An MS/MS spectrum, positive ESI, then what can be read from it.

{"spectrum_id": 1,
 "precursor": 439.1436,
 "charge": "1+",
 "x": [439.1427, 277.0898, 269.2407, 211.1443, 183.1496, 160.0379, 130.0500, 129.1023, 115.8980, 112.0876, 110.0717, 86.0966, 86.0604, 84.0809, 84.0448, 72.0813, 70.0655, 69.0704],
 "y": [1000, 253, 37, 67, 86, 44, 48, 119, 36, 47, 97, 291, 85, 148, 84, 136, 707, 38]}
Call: Losses from the precursor: C6H10O5 to 277.0898. Tentative formulas, best first: C22H23N4O4S+ (91% of fragment height). Retention 0.6 min.

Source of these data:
Mass spectrometer: Q Exactive
This injection: extract: methanol-water 1:1; material: Fries; method: reverse phase C18, positive ESI, Q Exactive
Data set: Burger ingredients common human diet
Repository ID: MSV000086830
